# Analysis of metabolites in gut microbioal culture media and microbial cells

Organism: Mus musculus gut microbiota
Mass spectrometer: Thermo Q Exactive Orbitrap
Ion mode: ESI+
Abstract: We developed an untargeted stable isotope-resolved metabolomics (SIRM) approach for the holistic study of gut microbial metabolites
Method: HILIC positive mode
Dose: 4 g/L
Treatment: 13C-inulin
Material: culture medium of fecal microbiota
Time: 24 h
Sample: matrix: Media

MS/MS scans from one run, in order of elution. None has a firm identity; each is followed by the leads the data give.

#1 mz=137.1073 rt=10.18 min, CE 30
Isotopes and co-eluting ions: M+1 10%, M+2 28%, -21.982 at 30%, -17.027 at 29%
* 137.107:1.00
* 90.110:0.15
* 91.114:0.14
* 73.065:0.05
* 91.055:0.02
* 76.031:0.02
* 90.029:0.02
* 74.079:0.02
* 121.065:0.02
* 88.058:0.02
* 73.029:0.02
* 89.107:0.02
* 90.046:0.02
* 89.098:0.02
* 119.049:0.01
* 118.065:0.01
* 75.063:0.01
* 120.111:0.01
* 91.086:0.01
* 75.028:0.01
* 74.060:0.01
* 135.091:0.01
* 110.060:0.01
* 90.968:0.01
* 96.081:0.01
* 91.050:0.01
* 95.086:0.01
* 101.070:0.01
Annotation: Fragments with one fitting formula: 135.091 C8H11N2+, 96.081 C6H10N+, 95.086 C7H11+, 91.055 C7H7+. Often a marker: 91.055 (benzyl or tropylium); isomers are possible. No confident formula. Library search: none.

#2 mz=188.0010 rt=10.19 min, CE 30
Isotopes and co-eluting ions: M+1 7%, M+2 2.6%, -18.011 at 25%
* 188.001:1.00 precursor
* 84.045:0.17 C4H6NO+ loss of C2O3S
* 114.001:0.09 C4H4NOS+ loss of C2H2O3
* 72.081:0.09
* 76.040:0.05
* 100.076:0.05
* 144.011:0.04 C5H6NO2S+ loss of CO2
* 70.066:0.04
* 146.027:0.04
* 86.007:0.03 C3H4NS+ loss of C3H2O4
* 114.092:0.03
* 105.996:0.03 C2H4NO2S+ loss of C4H2O2
* 140.143:0.02
* 84.081:0.02
* 141.066:0.02
* 99.092:0.02
* 98.024:0.02 C4H4NO2+ loss of C2H2O2S
* 186.150:0.01
* 116.071:0.01
* 98.097:0.01
* 171.149:0.01
* 100.022:0.01 C4H6NS+ loss of C2O4
* 113.107:0.01
* 142.050:0.01
* 130.086:0.01
* 142.086:0.01
* 141.996:0.01 C5H4NO2S+ loss of CH2O2
* 88.040:0.01 C3H6NO2+ loss of C3O2S
Annotation: Best ion formula, uncertain: C6H6NO4S+. This scan alone may not settle the call. Estimated probability 0.79.

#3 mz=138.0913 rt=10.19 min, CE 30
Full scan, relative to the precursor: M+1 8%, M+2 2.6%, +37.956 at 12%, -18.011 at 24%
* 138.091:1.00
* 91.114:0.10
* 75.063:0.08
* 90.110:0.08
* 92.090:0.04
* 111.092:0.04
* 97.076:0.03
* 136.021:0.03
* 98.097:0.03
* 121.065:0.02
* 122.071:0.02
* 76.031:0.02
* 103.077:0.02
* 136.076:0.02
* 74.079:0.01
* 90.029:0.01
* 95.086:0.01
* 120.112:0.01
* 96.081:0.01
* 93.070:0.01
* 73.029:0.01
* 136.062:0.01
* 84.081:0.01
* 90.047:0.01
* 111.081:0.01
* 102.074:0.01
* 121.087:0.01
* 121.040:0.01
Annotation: Ion C8H12NO+, likely [M+H]+ of C8H11NO; structure open.

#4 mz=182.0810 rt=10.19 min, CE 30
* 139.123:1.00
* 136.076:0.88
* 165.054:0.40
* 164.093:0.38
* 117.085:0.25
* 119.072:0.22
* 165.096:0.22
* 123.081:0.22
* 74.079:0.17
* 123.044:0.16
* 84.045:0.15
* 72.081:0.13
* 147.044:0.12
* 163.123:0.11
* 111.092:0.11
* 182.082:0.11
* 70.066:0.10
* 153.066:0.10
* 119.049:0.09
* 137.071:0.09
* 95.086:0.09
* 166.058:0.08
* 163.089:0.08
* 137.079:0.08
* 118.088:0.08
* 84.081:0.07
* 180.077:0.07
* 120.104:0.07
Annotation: The ion is C9H12NO3+. This scan alone may not settle the call. The spectrum may be mixed.

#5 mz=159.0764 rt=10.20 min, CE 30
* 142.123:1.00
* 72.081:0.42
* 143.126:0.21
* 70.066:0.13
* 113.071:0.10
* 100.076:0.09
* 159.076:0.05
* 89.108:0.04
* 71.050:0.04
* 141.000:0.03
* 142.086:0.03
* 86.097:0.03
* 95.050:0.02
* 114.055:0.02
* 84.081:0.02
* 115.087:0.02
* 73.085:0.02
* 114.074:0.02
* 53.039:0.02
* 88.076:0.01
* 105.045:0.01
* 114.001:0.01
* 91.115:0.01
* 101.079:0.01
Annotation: Best ion formula, uncertain: C6H11N2O3+. Some main peaks are unassigned, so the spectrum may be mixed. The spectrum may be mixed.

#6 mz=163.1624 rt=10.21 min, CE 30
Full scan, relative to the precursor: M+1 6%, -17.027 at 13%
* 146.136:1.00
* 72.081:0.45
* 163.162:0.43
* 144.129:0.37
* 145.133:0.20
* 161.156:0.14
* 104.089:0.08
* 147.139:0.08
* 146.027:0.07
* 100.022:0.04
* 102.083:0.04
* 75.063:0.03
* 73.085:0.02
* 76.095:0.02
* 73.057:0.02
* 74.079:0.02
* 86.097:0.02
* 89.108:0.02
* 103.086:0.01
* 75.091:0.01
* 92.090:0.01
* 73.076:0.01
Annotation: Precursor loses NH3 to 146.136. No confident formula. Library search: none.

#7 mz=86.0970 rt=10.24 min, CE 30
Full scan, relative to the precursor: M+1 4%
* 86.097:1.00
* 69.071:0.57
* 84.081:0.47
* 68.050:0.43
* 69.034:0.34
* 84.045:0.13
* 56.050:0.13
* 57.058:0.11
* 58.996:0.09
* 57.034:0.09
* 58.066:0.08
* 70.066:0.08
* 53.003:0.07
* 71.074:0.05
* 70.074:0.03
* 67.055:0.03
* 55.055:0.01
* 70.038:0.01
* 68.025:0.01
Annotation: Ion C5H12N+, likely [M+H]+ of C5H11N; structure open.

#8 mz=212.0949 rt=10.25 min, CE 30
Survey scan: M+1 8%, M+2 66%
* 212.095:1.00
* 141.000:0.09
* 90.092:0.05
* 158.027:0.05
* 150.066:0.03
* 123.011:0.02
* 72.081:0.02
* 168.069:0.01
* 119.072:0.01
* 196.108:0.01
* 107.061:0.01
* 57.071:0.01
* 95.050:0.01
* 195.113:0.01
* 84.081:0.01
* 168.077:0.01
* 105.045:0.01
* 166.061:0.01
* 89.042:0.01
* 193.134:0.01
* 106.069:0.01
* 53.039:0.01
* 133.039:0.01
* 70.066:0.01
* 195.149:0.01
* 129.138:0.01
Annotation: Best ion formula, uncertain: C7H18NO4S+.
